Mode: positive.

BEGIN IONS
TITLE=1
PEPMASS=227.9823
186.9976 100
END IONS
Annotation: Reads as inorganic or metal-containing ion. A better scan would help confirm this. Observed at 8.7 min. Collision energy 35.

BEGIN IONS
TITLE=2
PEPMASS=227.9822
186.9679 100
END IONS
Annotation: Reads as inorganic or metal-containing ion. A better scan would help confirm this. Observed at 8.8 min. Collision energy 35.

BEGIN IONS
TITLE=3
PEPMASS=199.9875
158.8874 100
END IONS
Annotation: Reads as inorganic or metal-containing ion. Observed at 8.7 min. Collision energy 35.

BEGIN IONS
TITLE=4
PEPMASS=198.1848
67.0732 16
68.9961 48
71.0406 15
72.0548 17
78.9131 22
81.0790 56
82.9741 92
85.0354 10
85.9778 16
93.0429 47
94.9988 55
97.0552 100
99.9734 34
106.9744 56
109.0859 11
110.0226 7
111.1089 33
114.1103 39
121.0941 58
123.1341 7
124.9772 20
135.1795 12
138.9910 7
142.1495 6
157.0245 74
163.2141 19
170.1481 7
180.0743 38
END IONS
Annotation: Ion formula probably C12H24NO+. A better scan would help confirm this. Much of the strong signal is not assigned to this ion. Observed at 8.8 min. Collision energy 35.

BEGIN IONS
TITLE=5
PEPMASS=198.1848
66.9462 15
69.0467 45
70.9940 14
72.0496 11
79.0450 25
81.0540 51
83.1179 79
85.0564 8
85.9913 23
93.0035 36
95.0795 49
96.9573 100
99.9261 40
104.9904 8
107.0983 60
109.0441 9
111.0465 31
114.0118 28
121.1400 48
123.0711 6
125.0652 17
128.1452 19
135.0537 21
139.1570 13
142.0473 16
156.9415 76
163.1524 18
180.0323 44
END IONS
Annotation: Ion formula probably C12H24NO+. A better scan would help confirm this. Much of the strong signal is not assigned to this ion. Observed at 8.8 min. Collision energy 35.

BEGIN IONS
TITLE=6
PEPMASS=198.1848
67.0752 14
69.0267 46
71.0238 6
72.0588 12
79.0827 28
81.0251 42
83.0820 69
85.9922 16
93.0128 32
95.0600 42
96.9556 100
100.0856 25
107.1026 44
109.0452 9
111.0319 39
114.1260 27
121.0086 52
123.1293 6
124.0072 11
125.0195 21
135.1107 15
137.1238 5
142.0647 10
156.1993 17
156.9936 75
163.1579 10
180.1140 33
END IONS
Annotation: Ion formula probably C12H24NO+. Much of the strong signal is not assigned to this ion. Observed at 8.7 min. Collision energy 35.

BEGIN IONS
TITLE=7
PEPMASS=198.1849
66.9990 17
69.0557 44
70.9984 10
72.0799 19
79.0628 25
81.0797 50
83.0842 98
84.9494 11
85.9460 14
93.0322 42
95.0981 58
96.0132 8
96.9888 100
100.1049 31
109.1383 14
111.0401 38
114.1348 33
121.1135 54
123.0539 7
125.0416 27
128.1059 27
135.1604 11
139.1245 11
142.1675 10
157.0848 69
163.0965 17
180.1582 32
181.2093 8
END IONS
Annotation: Ion formula probably C12H24NO+. Much of the strong signal is not assigned to this ion. Observed at 8.8 min. Collision energy 35.

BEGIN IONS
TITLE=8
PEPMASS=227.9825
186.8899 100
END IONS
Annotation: Reads as inorganic or metal-containing ion. Observed at 8.8 min. Collision energy 35.

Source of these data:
Listed for the study as a whole: Petroselinum crispum, blank sample
MS platform: LTQ-FT (Thermo Fisher Scientific)
Run details: cultivar: Paramount; tissue: root; organism: Petroselinum crispum; treatment: cultivation shelf grown, 15N labeled
Project: LC-MS analysis of parsley
Accession: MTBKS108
